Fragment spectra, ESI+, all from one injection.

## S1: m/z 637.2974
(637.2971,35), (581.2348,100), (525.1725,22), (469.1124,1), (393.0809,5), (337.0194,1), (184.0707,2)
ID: Precursor loses C4H8 to 581.2348. Tentative formulas, best first: C34H46NaO10+ 0.46. RT 38.8 min.

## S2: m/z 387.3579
(369.3467,100) (C22H45N2O2+ (loss of H2O)), (331.2639,7), (301.2662,10), (287.2408,32), (273.2909,8) (C16H37N2O+ (loss of C6H10O2)), (261.2156,10), (259.3094,9), (233.1817,23), (219.2195,14), (85.0657,10) (C5H9O+)
ID: Best ion formula, uncertain: C22H47N2O3+. RT 35.9 min.

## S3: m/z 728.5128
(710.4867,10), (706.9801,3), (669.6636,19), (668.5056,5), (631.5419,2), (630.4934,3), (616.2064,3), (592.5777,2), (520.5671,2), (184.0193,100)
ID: Tentative formulas, best first: C40H76NO6P2+ 0.12. RT 45.0 min.

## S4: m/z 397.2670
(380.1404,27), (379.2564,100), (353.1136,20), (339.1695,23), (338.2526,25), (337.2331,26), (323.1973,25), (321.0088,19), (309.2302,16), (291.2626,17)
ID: Precursor loses H2O to 379.2564. RT 31.5 min.

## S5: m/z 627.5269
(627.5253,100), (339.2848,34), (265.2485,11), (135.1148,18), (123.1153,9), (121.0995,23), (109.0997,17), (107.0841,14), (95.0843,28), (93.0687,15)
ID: Best ion formula, uncertain: C41H69O4+. What was isolated is the M+2 isotope of that ion. RT 48.7 min.

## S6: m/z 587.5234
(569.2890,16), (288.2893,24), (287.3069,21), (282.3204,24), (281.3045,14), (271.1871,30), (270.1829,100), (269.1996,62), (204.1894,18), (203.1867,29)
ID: Not annotated. RT 48.2 min.

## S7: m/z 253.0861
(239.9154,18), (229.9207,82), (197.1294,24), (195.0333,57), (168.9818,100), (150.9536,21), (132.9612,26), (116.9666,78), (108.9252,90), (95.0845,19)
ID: No annotation. RT 32.0 min.

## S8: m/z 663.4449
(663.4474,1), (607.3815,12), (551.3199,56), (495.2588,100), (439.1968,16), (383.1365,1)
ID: Precursor loses C4H8 to 607.3815. Tentative formulas, best first: C38H63O9+ 0.29. RT 70.0 min.

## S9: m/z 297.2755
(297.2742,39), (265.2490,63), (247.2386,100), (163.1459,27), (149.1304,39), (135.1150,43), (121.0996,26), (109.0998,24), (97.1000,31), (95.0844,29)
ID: Precursor loses CH4O to 265.2490. RT 26.9 min.

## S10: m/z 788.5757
(770.5966,24), (745.5457,4), (732.2939,3), (703.5450,8), (647.5909,3), (603.6051,7) (C41H79O2+ (loss of C2H4NO7P)), (524.4705,3), (522.4471,23), (506.4386,3), (184.0077,100)
ID: Best ion formula, uncertain: C43H83NO9P+. A better scan would help confirm this. RT 49.2 min.

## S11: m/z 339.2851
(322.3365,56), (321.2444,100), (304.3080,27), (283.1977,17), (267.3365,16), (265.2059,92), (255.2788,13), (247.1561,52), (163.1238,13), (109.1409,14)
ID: Not annotated. RT 44.6 min.

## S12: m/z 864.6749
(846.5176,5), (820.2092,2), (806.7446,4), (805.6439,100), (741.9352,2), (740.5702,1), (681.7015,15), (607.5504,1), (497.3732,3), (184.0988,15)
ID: Best ion formula, uncertain: C51H93NO7P+. What was isolated is the M+2 isotope of that ion. RT 63.9 min.

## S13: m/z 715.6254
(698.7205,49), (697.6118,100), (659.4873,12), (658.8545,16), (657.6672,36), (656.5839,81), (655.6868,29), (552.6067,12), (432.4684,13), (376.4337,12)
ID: Best ion formula, uncertain: C46H83O5+. RT 64.4 min.

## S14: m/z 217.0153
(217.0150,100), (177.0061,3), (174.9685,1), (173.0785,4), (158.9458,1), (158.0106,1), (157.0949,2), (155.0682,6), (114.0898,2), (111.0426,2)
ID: Precursor loses C3H6 to 174.9685. RT 32.2 min.

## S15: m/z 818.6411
(800.9969,17), (775.5435,7), (759.5044,92), (565.8447,7), (562.5601,6), (534.4807,6), (464.4854,9), (186.0651,6), (184.9610,20) (C4H3NaO5P+), (184.0938,100) (C7H15NNaO3+)
ID: Best ion formula, uncertain: C47H90NNaO6P+. This ion alone may not settle the call. RT 62.5 min.

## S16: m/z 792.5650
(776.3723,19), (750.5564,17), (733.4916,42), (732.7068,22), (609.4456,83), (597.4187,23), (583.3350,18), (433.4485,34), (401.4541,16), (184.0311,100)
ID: Precursor loses C2H2O to 750.5564, C3H9N to 733.4916. RT 49.0 min.

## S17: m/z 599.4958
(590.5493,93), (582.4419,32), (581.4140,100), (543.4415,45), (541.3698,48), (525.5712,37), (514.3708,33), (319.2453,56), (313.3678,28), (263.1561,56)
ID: Unassigned. RT 41.1 min.

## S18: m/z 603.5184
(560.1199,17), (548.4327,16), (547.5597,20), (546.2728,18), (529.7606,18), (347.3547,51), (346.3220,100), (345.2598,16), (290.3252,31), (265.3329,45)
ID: No annotation. RT 47.3 min.

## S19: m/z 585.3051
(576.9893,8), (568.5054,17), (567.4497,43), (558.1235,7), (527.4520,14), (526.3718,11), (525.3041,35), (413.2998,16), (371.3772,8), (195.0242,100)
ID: Best ion formula, uncertain: C33H45O9+. RT 33.1 min.

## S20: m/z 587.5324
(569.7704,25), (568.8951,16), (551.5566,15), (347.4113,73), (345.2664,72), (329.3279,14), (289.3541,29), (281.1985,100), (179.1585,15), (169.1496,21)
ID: Precursor loses HCl to 551.5566. RT 50.0 min.

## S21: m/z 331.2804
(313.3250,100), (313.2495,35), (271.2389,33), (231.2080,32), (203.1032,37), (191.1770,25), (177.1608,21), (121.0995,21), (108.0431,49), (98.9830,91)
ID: Not annotated. RT 25.1 min.

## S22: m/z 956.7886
(956.7904,100) (C57H107NNaO8+ (precursor)), (699.5636,7), (675.6259,9), (674.5920,12) (C39H80NO7+), (673.6849,22), (671.5460,6), (652.5451,6) (C37H75NNaO6+), (651.5490,7), (625.6241,14) (C42H82NaO+), (574.5604,7)
ID: Best ion formula, uncertain: C57H107NNaO8+. This ion alone may not settle the call. RT 70.6 min.

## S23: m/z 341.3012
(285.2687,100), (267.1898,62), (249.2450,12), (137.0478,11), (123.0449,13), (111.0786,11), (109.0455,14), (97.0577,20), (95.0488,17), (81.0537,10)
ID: Low-mass fragments fit 123.0449 C7H7O2+. RT 31.3 min.

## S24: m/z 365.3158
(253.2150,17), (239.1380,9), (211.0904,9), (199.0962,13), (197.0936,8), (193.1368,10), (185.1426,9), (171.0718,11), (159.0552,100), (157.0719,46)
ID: Best ion formula, uncertain: C22H41N2O2+. RT 49.2 min.

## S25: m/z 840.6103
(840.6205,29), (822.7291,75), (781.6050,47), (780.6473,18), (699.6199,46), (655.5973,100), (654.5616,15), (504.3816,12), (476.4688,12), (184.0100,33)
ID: Tentatively the lipid PS O-41:4 (C47H86NO9P, [M+H]+). RT 53.3 min.

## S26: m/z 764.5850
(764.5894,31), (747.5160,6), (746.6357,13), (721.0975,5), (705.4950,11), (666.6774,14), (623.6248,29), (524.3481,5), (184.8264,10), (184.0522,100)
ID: Tentatively the lipid PS O-35:0 (C41H82NO9P, [M+H]+). A better scan would help confirm this. RT 52.7 min.

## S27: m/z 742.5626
(742.5614,24) (C43H77NNaO7+ (precursor)), (683.4890,100) (C40H68NaO7+ (loss of C3H9N)), (682.4742,4), (559.4984,13) (C36H65NO3+•), (537.5165,42), (184.0707,29), (146.9798,29) (C3HNO6+•)
ID: Best ion formula, uncertain: C43H77NNaO7+. This ion alone may not settle the call. RT 57.5 min.

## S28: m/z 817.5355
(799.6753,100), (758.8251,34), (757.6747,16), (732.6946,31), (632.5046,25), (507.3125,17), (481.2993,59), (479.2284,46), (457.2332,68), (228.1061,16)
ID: Best ion formula, uncertain: C42H78N2O11P+. A better scan would help confirm this. RT 39.7 min.

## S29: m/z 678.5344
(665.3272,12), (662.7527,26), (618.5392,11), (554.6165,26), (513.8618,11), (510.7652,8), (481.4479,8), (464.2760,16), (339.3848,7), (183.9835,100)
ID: Likely inorganic or metal-containing ion. RT 52.2 min.

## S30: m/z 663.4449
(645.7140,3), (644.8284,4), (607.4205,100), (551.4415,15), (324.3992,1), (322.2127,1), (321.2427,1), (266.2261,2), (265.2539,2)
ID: Tentative formulas, best first: C36H64NaO9+ 0.49. RT 64.2 min.

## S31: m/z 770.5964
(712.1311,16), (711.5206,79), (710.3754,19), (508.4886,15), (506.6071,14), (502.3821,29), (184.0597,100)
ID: Best ion formula, uncertain: C42H84NNaO7P+. What was isolated is the M+2 isotope of that ion. RT 58.5 min.

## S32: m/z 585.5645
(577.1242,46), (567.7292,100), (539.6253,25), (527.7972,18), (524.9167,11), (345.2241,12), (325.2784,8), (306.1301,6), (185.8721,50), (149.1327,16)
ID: Likely inorganic or metal-containing ion. RT 65.4 min.

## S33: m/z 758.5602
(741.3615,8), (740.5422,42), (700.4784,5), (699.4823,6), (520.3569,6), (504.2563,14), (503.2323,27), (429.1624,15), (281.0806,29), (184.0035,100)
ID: Tentative formulas, best first: C45H76NO8+ 0.10. RT 36.3 min.

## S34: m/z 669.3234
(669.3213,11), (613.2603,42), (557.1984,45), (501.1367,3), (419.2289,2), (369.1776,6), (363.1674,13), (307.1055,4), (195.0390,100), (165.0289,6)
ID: Precursor loses C4H8 to 613.2603. Tentative formulas, best first: C32H49N2O13+ 0.10. RT 26.9 min.

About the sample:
Organism or sample type: Homo sapiens
Instrument: LTQ Orbitrap Velos
This injection: method: lipidomics LC-MS/MS, positive mode, C18 column, LTQ Orbitrap Velos; time: 7 h; material: cultured lung cells, lipid extract; strain: Calu-3; extract: MPLEx chloroform/methanol, organic phase (lipids); treatment: pandemic H1N1 influenza virus (Cal04)
Data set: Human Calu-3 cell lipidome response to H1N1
